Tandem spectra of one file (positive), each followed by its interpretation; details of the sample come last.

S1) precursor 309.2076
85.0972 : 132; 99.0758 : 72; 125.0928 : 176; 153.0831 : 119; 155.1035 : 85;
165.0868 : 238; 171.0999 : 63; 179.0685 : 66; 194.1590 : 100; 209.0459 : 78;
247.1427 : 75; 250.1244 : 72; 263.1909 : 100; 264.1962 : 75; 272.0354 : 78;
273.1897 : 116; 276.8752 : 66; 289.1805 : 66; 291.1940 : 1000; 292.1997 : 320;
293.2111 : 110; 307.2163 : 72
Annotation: Ion formula probably C18H29O4+. A better scan would help confirm this. tR 4.4 min.

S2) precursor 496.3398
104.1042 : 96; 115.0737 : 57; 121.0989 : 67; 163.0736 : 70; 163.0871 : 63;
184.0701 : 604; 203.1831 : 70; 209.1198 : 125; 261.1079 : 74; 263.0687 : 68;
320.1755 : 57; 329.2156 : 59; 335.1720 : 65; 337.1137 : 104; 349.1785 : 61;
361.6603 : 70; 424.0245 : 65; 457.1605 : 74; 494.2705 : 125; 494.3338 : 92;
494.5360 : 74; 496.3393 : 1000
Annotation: Ion formula probably C24H51NO7P+. tR 4.4 min.

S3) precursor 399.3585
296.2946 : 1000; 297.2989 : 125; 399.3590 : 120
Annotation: [M+H]+ of C23H46N2O3; probably pendecamaine, CCCCCCCCCCCCCCCC(=O)NCCC[N+](C)(C)CC(=O)[O-] or a near isomer. tR 4.4 min.
Ranked candidates for C23H46N2O3 [M+H]+: pendecamaine, CCCCCCCCCCCCCCCC(=O)NCCC[N+](C)(C)CC(=O)[O-] (0.80); not listed (0.20)
Peak assignments: m/z 399.3590 C23H47N2O3+ (precursor); m/z 296.2946 C19H38NO+

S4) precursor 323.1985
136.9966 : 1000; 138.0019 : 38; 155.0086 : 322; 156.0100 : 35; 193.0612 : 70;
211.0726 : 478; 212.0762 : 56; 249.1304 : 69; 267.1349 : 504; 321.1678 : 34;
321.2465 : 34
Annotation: Likely formula C15H31O5P ([M+H]+, ion C15H32O5P+). A better scan would help confirm this. tR 4.4 min.
Peak assignments: m/z 267.1349 C11H24O5P+ (loss of C4H8); m/z 211.0726 C7H16O5P+; m/z 193.0612 C7H14O4P+; m/z 155.0086 C3H8O5P+

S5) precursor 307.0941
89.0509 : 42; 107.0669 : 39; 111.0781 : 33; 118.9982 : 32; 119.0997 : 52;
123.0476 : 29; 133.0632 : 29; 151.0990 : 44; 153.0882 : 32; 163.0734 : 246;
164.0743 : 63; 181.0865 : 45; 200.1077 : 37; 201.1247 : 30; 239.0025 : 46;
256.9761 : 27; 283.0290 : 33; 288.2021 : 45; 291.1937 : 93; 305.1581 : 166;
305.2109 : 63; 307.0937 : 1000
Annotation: Ion formula probably C17H16NaO4+. A better scan would help confirm this. tR 4.4 min.

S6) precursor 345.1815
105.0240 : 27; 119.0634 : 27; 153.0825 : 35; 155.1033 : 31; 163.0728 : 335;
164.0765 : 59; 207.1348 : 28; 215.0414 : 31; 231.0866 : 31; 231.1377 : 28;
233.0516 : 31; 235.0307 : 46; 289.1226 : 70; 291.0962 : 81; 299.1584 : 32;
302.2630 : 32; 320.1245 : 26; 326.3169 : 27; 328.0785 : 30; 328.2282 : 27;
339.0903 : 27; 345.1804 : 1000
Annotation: Ion formula probably C19H25N2O4+. A better scan would help confirm this. tR 4.4 min.

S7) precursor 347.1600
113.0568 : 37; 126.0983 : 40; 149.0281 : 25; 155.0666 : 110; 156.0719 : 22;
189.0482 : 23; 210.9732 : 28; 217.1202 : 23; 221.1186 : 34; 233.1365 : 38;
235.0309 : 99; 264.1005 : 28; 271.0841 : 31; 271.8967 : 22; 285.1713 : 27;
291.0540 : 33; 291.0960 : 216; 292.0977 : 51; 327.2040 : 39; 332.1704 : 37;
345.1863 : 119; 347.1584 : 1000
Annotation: Ion formula probably C14H29NaO6P+. A better scan would help confirm this. tR 4.4 min.

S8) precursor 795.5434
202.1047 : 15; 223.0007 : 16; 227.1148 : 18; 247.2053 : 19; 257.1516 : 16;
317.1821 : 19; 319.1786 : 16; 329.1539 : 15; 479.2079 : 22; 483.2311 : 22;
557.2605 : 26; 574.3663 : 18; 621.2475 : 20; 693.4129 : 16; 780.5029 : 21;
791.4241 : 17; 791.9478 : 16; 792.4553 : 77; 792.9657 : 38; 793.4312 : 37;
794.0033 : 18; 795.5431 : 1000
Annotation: Ion formula C39H80NaO14+; adduct and structure open. Another ion of the same compound would help confirm this. tR 4.5 min.

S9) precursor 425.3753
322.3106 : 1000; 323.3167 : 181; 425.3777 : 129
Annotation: Tentatively CCCCCCCCC=CCCCCCCCC(=O)NCCC[N+](C)(C)CC(=O)[O-] or a related isomer (C25H48N2O3, [M+H]+). tR 4.5 min.
Ranked candidates for C25H48N2O3 [M+H]+: CCCCCCCCC=CCCCCCCCC(=O)NCCC[N+](C)(C)CC(=O)[O-] (0.69); not listed (0.31)
Peak assignments: m/z 322.3106 C21H40NO+

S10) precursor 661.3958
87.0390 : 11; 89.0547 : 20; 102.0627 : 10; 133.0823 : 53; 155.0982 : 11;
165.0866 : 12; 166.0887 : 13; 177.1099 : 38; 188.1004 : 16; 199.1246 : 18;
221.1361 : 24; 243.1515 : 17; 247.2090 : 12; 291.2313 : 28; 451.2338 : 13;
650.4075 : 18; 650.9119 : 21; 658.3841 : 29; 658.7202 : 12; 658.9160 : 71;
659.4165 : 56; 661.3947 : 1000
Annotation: No confident formula. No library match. tR 4.7 min.

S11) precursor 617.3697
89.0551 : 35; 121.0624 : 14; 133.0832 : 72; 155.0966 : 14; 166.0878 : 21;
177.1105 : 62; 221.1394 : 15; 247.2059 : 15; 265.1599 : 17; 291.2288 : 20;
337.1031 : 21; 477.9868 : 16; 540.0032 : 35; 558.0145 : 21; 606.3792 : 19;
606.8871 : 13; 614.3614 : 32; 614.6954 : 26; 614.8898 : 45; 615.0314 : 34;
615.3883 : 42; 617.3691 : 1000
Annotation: Ion formula probably C28H57O14+. A better scan would help confirm this. tR 4.7 min.

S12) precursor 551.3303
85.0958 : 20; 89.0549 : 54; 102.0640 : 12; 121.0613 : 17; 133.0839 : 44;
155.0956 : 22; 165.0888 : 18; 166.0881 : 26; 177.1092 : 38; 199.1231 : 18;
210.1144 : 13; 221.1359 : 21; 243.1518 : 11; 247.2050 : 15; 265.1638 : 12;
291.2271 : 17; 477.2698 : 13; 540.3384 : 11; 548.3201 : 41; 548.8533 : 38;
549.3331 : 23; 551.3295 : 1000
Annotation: Fragments with one fitting formula: 102.0640 C3H8N3O+. No confident formula. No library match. tR 4.7 min.

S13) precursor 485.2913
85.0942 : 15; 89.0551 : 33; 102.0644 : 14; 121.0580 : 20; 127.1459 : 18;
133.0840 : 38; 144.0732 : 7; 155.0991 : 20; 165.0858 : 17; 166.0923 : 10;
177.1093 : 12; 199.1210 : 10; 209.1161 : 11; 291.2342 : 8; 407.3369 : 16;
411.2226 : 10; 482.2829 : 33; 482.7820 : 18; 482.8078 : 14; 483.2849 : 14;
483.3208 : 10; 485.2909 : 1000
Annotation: Fragments with one fitting formula: 127.1459 C9H19+, 102.0644 C3H8N3O+. No confident formula. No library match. tR 4.7 min.

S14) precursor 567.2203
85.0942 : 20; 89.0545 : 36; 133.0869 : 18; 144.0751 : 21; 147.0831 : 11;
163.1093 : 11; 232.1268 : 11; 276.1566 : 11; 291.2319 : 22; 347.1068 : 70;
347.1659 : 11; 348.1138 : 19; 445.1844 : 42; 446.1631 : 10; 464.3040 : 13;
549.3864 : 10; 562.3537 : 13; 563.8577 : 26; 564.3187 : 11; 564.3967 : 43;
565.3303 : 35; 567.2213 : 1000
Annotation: Ion formula probably C29H36NaO10+. A better scan would help confirm this. tR 4.7 min.

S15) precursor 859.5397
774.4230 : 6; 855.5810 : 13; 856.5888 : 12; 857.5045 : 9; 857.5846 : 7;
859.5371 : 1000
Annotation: Ion formula probably C43H80NaO15+. A better scan would help confirm this. tR 4.7 min.

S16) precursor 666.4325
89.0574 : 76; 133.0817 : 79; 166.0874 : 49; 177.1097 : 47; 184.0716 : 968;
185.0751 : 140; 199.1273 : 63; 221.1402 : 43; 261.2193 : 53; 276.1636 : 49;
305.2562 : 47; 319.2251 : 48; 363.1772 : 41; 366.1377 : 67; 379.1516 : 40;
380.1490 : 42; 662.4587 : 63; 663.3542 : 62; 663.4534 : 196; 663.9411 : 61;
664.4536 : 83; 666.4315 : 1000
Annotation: Ion formula probably C33H65NO10P+. tR 4.7 min.
Peak assignments: m/z 666.4315 C33H65NO10P+ (precursor); m/z 380.1490 C15H27NO8P+; m/z 379.1516 C16H28O8P+; m/z 319.2251 C20H31O3+; m/z 261.2193 C18H29O+; m/z 184.0716 C5H15NO4P+; m/z 177.1097 C8H17O4+

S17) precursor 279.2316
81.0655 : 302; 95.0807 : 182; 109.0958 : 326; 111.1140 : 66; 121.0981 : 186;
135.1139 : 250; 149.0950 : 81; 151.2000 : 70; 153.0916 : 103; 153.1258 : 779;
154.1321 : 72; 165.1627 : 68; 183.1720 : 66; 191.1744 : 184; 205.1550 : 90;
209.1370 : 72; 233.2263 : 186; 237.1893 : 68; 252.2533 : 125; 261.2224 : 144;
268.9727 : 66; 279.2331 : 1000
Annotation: Ion formula probably C18H31O2+. tR 4.7 min.

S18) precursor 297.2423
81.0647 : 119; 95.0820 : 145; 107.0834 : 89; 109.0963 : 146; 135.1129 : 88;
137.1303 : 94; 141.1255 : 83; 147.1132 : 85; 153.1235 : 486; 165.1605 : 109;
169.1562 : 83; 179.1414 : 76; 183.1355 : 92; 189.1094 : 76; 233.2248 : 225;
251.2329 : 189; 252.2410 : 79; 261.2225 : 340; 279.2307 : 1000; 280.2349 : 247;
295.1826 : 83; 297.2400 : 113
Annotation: Likely formula C18H32O3 ([M+H]+, ion C18H33O3+). tR 4.8 min.
Peak assignments: m/z 297.2400 C18H33O3+ (precursor); m/z 279.2307 C18H31O2+ (loss of H2O); m/z 261.2225 C18H29O+ (loss of 2 H2O); m/z 233.2248 C17H29+ (loss of CH2O2 + H2O); m/z 183.1355 C11H19O2+; m/z 179.1414 C12H19O+; m/z 169.1562 C11H21O+; m/z 141.1255 C9H17O+; m/z 137.1303 C10H17+; m/z 107.0834 C8H11+

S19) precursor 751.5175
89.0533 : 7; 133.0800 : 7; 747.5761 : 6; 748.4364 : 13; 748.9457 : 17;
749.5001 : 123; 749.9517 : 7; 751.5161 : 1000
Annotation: Ion formula C37H76NaO13+; adduct and structure open. Another ion of the same compound would help confirm this. tR 4.8 min.

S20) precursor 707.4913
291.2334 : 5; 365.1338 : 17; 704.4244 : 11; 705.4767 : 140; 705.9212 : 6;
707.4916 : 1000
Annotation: Ion formula C35H72NaO12+; adduct and structure open. Another ion of the same compound would help confirm this. tR 4.8 min.

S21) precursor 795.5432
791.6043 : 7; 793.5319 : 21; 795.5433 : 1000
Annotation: Ion formula probably C39H80NaO14+. Another ion of the same compound would help confirm this. tR 4.8 min.

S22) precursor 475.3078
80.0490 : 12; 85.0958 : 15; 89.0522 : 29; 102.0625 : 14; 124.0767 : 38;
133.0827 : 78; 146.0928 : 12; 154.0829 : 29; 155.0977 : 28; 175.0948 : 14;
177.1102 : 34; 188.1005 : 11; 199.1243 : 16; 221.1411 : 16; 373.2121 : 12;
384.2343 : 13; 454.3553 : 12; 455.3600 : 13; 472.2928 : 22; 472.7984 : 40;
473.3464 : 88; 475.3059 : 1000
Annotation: Fragments with one fitting formula: 124.0767 C7H10NO+. No confident formula. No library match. tR 4.8 min.

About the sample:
Source: Homo sapiens
Acquired on: maXis
Study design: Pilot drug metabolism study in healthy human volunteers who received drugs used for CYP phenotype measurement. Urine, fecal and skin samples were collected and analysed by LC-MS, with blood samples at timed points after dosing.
Clinical group: healthy
Material: skin
Study: DrugMetabolism
